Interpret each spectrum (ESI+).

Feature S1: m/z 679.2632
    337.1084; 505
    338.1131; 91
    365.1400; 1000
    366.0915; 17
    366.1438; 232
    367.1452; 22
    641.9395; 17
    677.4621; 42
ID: Candidate ion formulas, none certain: C33H43O15+ (89% of fragment height). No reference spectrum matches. It comes off at 517 s.

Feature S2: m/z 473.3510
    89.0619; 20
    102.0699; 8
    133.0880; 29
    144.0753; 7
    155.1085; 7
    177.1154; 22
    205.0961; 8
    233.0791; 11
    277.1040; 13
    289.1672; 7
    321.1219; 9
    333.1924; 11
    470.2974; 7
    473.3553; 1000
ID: Small ions: 155.1085 C9H15O2+, 144.0753 C5H10N3O2+. No confident formula. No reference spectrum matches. It comes off at 441 s.

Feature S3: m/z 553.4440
    71.0900; 73
    85.1037; 125
    89.0617; 505
    97.1041; 54
    127.1516; 78
    131.0742; 66
    133.0881; 1000
    134.0915; 66
    177.1148; 427
    221.1439; 127
    327.2157; 69 C13H31N2O7+
    371.2379; 209 C15H35N2O8+
    527.8220; 60
    551.3663; 538
ID: Tentative composition C28H61N2O8+. This ion alone may not settle the call. (p = 0.83). It comes off at 439 s.

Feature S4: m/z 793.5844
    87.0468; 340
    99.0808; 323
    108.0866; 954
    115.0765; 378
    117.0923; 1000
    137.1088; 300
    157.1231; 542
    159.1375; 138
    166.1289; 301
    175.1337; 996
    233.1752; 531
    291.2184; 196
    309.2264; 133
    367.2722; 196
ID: Small ions: 137.1088 C8H13N2+. No confident formula. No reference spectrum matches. It comes off at 589 s.

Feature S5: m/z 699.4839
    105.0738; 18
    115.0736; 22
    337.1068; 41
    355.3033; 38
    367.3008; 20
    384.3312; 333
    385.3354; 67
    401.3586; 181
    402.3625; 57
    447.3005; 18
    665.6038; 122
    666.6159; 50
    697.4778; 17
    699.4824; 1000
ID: A weak lead: PC 30:4, C38H68NO8P, [M+H]+. The selected precursor is its M+1 isotope peak. (p = 0.50). It comes off at 546 s.

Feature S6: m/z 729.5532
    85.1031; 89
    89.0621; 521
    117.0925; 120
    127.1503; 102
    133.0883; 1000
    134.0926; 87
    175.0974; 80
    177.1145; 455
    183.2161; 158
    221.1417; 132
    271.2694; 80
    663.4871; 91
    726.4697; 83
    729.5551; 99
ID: Small ions: 127.1503 C9H19+, 85.1031 C6H13+. No confident formula. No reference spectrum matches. It comes off at 443 s.

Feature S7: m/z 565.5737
    281.2968; 162 C18H37N2+
    282.2340; 50
    282.2827; 874 C18H36NO+
    283.2832; 149
    299.3082; 291 C18H39N2O+
    300.3112; 67
    309.3305; 166 C20H41N2+
    310.2477; 42
    310.3134; 1000 C20H40NO+
    311.3159; 168
    327.3393; 205 C20H43N2O+
    328.3444; 73
    563.3644; 26
    565.5743; 87 C36H73N2O2+ (precursor)
ID: Tentatively N-[2-(hexadecanoylamino)ethyl]octadecanamide, CCCCCCCCCCCCCCCCCC(=O)NCCNC(=O)CCCCCCCCCCCCCCC or a related isomer (C36H72N2O2, [M+H]+). A better scan would help confirm this. (p = 0.69). It comes off at 574 s.
Ranked candidates for C36H72N2O2 [M+H]+: 0.69 N-[2-(hexadecanoylamino)ethyl]octadecanamide, CCCCCCCCCCCCCCCCCC(=O)NCCNC(=O)CCCCCCCCCCCCCCC; 0.31 not listed

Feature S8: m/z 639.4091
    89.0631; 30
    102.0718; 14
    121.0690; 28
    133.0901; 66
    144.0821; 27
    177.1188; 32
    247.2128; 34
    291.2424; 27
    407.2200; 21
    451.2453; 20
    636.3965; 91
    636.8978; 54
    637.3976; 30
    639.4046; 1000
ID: Tentative composition C33H60NaO10+. A better scan would help confirm this. It comes off at 420 s.

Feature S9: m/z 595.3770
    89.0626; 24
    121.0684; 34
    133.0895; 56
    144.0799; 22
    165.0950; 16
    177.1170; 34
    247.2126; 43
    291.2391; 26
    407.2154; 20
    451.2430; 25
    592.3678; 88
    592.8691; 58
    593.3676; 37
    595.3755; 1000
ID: Tentative composition C31H56NaO9+. A better scan would help confirm this. It comes off at 422 s.

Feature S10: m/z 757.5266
    117.0922; 15 C6H13O2+
    157.1077; 6
    175.1331; 6 C9H19O3+
    186.1244; 7 C11H17NNa+
    389.2541; 8
    447.2966; 12
    505.3359; 13
    563.3837; 12
    621.4305; 8
    679.4708; 8
    757.5273; 1000 C42H75N2NaO6P+ (precursor)
ID: Tentative composition C42H75N2NaO6P+. This ion alone may not settle the call. (p = 0.86). It comes off at 565 s.

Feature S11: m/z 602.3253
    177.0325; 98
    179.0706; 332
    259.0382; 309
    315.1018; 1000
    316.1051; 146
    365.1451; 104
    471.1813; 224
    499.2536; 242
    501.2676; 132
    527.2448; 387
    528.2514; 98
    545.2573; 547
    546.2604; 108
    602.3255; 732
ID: Candidate ion formulas, none certain: C40H44NO4+ (95% of fragment height). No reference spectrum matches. It comes off at 501 s.

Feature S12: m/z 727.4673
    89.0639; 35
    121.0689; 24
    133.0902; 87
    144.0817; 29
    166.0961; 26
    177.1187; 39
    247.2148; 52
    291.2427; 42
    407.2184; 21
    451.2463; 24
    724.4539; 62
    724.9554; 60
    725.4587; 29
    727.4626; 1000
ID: Tentative composition C37H68NaO12+. This ion alone may not settle the call. It comes off at 417 s.

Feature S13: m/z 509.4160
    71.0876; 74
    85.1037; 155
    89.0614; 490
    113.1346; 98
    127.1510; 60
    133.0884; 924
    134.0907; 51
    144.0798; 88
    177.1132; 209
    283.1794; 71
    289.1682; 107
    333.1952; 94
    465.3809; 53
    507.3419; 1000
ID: Small ions: 113.1346 C8H17+, 89.0614 C4H9O2+, 71.0876 C5H11+. Often a marker: 89.0614 (polyethylene glycol unit); isomers are possible. No confident formula. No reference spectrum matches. It comes off at 438 s.

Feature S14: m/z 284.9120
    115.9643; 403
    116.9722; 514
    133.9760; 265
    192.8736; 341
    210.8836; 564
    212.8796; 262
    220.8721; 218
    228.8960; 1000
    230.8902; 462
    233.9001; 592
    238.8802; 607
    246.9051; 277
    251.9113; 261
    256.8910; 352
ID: Reads as inorganic or metal-containing ion. (p = 0.80). It comes off at 644 s.

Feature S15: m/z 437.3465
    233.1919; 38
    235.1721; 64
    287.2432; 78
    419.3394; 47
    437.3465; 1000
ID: Ion formula C30H45O2+; adduct and structure open. A better scan would help confirm this. It comes off at 533 s.

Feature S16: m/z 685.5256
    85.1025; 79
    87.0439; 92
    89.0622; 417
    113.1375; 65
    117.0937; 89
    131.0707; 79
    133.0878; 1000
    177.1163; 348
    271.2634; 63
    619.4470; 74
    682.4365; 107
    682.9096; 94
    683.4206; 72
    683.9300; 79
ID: Small ions: 87.0439 C4H7O2+, 85.1025 C6H13+. No confident formula. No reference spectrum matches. It comes off at 440 s.

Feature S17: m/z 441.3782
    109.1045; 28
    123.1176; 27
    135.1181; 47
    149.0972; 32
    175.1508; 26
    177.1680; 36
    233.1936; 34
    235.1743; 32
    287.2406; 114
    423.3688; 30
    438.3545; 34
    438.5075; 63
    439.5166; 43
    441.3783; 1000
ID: Ion formula C30H49O2+; adduct and structure open. A better scan would help confirm this. It comes off at 534 s.

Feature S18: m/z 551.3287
    337.1092; 33
    449.2658; 62
    451.2672; 46
    477.2510; 123 C29H34FN2O3+ loss of C4H10O
    478.2532; 42
    493.2377; 23
    495.2623; 71 C29H36FN2O4+ loss of C4H8
    549.3114; 113
    549.3741; 38
    551.3280; 1000 C33H44FN2O4+ (precursor)
ID: Likely formula C33H43FN2O4 ([M+H]+, ion C33H44FN2O4+). A better scan would help confirm this. (p = 0.71). It comes off at 504 s.
Ranked candidates for C33H43FN2O4 [M+H]+: 0.27 Cc1nc2c(cc(C3CCC(C)(C)CC3)n2C)c(-c2cc(F)c3c(c2C)CCCO3)c1C(OC(C)(C)C)C(=O)O; 0.73 not listed

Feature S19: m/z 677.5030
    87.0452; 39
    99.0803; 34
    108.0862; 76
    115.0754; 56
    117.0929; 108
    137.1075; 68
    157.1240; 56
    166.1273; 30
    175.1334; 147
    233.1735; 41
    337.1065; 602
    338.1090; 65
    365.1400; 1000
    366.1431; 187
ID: Tentative composition C37H70N2NaO7+. A better scan would help confirm this. It comes off at 539 s.

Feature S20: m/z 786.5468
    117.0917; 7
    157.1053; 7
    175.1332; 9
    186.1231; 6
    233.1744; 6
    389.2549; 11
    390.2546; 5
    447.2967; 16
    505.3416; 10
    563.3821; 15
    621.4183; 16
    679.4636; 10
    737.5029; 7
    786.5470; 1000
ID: Tentative composition C44H78NNaO7P+. This ion alone may not settle the call. It comes off at 577 s.

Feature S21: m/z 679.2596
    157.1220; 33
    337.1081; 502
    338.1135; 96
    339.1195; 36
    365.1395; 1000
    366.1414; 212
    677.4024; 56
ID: Candidate ion formulas, none certain: C33H43O15+ (92% of fragment height). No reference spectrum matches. It comes off at 582 s.

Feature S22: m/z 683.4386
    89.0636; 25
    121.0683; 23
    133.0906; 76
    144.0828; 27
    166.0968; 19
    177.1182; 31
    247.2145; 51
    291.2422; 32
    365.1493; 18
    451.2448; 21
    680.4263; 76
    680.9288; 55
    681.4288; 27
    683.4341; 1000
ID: Tentative composition C35H64NaO11+. A better scan would help confirm this. It comes off at 418 s.

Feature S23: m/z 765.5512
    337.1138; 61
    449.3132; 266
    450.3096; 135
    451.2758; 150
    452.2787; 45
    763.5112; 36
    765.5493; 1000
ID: Tentative composition C42H79NaO8P+. This ion alone may not settle the call. It comes off at 478 s.

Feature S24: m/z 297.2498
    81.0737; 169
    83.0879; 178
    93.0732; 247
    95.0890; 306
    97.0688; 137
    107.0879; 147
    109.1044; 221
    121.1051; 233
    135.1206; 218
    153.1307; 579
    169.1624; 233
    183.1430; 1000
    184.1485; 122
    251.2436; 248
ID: Precursor loses CH2O2 to 251.2436. No confident formula. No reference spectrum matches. It comes off at 425 s.

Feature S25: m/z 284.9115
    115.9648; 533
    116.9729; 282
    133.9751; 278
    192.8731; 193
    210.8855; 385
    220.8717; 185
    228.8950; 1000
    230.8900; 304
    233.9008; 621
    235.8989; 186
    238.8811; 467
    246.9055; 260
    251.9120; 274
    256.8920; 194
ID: Reads as inorganic or metal-containing ion. (p = 0.80). It comes off at 616 s.

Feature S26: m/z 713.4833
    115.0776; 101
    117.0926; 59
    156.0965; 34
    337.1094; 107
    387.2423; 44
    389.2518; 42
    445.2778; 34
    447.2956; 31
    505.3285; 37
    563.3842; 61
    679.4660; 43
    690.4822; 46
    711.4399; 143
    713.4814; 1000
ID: No confident formula. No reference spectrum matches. It comes off at 560 s.

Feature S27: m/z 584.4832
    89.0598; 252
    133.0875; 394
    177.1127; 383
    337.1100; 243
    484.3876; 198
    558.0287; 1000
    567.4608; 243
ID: Precursor loses NH3 to 567.4608. Small ions: 89.0598 C4H9O2+. Often a marker: 89.0598 (polyethylene glycol unit); isomers are possible. No confident formula. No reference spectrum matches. It comes off at 483 s.

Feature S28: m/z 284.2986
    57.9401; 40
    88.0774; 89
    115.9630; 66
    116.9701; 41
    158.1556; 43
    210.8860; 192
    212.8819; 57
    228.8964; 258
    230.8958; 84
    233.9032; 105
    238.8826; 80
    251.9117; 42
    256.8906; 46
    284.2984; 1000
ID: Reads as inorganic or metal-containing ion. (p = 0.80). It comes off at 510 s.

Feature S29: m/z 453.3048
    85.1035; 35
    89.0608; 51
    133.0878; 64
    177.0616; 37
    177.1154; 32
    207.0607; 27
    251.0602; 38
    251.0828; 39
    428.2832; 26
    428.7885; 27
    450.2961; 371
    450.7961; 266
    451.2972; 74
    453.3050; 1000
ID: Tentative composition C22H45O9+. This spectrum alone may not be enough to confirm it. It comes off at 433 s.

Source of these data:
Organism: Homo sapiens
Acquired on: maXis
Preparation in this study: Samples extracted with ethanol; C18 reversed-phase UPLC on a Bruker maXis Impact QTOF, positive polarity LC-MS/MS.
Clinical group: healthy late preterm infant
Material: skin swab
Method: C18 RP-UPLC maXis Impact positive mode
